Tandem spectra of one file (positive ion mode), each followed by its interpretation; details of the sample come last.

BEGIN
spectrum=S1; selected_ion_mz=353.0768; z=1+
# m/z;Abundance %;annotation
101.060;4;
127.016;100;C2H8O4P+
179.047;17;C6H12O4P+
197.058;18;C6H14O5P+
227.069;86;C7H16O6P+
END
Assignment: Ion C9H23O10P2+, likely [M+H]+ of C9H22O10P2; structure open. Estimated probability 0.83. RT = 2.4 min.
Chance of each structure for C9H22O10P2 [M+H]+: COP(=O)(OC)OCC(CO)(CO)COP(=O)(OC)OC (in silico), p=18%; not listed, p=82%

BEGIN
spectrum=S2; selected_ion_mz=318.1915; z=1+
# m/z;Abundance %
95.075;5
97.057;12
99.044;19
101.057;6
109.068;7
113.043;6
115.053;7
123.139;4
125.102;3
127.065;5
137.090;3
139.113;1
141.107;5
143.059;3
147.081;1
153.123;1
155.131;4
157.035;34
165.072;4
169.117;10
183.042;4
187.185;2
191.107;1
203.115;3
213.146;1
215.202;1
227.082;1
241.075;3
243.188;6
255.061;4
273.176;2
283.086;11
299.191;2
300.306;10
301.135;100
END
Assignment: Composition C15H28NO6+; not identified further. This scan alone may not settle the call. Much of the strong signal is not assigned to this ion. RT = 1.9 min

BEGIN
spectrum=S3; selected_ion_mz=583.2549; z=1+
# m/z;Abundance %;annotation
284.188;2;
295.107;6;
296.229;7;
297.138;100;C21H17N2+
299.149;7;C15H23O6+
453.190;3;
509.288;5;
510.277;3;
523.298;5;
524.315;2;
537.507;2;
538.323;9;
539.321;10;
564.312;3;
565.341;16;
566.303;10;
END
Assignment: Best ion formula, uncertain: C33H35N4O6+. This scan alone may not settle the call. Estimated probability 0.83. RT = 2.3 min

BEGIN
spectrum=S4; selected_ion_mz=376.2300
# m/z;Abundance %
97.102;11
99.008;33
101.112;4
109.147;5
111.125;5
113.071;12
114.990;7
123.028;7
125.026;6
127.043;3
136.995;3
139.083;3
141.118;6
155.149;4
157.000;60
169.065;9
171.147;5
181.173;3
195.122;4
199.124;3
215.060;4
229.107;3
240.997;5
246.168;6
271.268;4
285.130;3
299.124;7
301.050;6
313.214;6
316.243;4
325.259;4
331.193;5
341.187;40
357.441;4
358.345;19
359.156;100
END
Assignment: Fragments with one fitting formula: 113.071 C5H9N2O+, 99.008 C4H3O3+, 97.102 C7H13+. RT = 2.1 min

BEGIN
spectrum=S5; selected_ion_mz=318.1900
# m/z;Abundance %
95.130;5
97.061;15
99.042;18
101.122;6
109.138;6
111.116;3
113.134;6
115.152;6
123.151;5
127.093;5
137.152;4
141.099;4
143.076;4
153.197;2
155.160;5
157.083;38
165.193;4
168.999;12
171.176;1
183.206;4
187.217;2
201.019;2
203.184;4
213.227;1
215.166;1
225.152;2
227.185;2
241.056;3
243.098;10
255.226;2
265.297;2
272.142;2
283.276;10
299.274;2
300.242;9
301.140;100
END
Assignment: Composition C15H28NO6+; not identified further. This scan alone may not settle the call. Much of the strong signal is not assigned to this ion. RT = 2.5 min

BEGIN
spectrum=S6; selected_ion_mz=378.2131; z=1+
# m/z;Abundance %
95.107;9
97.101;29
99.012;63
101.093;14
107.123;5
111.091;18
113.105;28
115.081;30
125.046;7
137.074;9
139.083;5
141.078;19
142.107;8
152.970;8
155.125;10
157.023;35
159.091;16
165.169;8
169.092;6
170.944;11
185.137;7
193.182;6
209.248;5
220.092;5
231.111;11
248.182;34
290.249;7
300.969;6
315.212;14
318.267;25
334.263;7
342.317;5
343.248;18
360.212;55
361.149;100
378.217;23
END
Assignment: Fragments with one fitting formula: 159.091 C10H11N2+, 111.091 C6H11N2+, 97.101 C7H13+. Commonly read as 159.091 (tryptophan immonium), though other structures fit. RT = 1.9 min

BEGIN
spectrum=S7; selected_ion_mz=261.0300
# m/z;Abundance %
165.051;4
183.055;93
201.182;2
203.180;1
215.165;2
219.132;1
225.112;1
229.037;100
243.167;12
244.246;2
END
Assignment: Likely metal adduct ion. This scan alone may not settle the call. Estimated probability 0.71. RT = 2.5 min

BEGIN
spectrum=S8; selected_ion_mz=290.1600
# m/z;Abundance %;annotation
101.060;3;
105.033;3;
111.044;2;
127.076;8;C7H11O2+
139.112;3;
167.107;6;C10H15O2+
168.102;100;C9H14NO2+
169.086;33;C9H13O3+
185.118;6;C10H17O3+
209.118;2;
227.129;14;C12H19O4+ (CH5NO2 lost)
237.113;4;
255.124;4;C13H19O5+ (H2O + NH3 lost)
272.129;7;
273.134;7;C13H21O6+ (NH3 lost)
END
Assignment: Best ion formula, uncertain: C13H24NO6+. This spectrum alone may not be enough to confirm it. Estimated probability 0.80. RT = 2.3 min

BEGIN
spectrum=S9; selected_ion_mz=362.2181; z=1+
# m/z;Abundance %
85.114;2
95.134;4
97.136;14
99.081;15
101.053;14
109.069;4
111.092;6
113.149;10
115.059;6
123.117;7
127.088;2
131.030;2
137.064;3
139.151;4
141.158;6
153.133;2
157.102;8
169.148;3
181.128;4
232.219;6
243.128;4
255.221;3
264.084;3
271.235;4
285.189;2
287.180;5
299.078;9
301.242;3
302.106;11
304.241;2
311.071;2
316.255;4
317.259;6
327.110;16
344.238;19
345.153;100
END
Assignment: Composition C17H32NO7+; not identified further. This scan alone may not settle the call. Much of the strong signal is not assigned to this ion. RT = 1.9 min

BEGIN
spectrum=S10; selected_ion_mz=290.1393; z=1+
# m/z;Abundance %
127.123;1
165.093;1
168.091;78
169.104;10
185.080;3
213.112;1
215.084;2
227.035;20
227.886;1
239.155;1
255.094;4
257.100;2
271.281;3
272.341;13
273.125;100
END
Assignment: Composition C16H20NO4+; not identified further. This scan alone may not settle the call. Much of the strong signal is not assigned to this ion. RT = 2.5 min

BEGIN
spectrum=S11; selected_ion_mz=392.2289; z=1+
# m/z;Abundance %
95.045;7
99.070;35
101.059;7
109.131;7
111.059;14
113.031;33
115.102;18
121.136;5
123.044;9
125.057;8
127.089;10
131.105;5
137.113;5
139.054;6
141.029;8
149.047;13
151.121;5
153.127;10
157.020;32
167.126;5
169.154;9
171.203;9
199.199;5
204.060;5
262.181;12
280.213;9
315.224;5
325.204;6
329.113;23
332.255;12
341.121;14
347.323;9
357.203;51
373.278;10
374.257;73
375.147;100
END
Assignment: Fragments with one fitting formula: 141.029 C5H5N2O3+, 123.044 C7H7O2+. RT = 2.0 min

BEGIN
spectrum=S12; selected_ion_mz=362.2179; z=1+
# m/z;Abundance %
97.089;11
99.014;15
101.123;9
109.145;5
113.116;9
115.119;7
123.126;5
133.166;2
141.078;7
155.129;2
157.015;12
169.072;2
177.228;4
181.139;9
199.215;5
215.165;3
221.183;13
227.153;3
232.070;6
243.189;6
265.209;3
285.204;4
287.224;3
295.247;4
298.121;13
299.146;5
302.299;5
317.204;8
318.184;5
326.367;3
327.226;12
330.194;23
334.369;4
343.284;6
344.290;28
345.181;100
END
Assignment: Composition C17H32NO7+; not identified further. This scan alone may not settle the call. RT = 2.4 min

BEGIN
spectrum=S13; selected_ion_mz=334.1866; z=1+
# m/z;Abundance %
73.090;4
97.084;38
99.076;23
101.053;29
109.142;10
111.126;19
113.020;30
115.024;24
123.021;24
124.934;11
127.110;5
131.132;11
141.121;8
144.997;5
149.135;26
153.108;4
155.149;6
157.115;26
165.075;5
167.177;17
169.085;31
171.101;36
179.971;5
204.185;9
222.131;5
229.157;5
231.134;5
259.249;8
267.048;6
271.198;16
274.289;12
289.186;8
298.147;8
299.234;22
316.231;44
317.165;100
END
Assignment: Best ion formula, uncertain: C15H28NO7+. This scan alone may not settle the call. Much of the strong signal is not assigned to this ion. RT = 2.0 min

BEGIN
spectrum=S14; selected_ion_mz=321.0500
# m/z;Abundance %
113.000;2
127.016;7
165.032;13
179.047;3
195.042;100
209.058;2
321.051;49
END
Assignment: Tentative formulas, best first: C8H19O9P2+, score 0.86. Top candidate: [M+H]+ of C8H18O9P2. If C8H19O9P2+: fragment formulas: 195.042 C6H12O5P+, 165.032 C5H10O4P+, 127.016 C2H8O4P+. RT = 2.4 min

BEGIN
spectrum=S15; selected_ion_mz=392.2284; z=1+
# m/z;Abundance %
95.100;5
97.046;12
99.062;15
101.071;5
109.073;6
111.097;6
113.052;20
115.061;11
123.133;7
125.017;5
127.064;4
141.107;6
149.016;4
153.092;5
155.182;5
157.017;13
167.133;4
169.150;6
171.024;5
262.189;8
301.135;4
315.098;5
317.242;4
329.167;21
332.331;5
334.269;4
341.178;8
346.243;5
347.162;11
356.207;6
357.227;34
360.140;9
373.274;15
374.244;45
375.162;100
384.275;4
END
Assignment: Best ion formula, uncertain: C18H34NO8+. This scan alone may not settle the call. Much of the strong signal is not assigned to this ion. RT = 2.3 min

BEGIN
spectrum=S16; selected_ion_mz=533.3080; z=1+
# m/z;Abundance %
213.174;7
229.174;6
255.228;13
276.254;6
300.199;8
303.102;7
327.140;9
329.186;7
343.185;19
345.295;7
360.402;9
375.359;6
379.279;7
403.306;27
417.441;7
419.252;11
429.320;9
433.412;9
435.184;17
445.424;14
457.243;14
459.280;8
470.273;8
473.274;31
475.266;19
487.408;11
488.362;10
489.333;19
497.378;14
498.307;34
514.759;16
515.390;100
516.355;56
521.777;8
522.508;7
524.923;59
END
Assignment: Best ion formula, uncertain: C28H46NaO8+. This scan alone may not settle the call. Much of the strong signal is not assigned to this ion. RT = 2.0 min

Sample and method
Instrument: LTQ Velos ETD
Study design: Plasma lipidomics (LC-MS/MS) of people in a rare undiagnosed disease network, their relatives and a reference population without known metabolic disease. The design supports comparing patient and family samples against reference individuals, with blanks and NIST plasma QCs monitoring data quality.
Run type: pooled QC
Method: LC-MS/MS lipidomics positive mode
Project: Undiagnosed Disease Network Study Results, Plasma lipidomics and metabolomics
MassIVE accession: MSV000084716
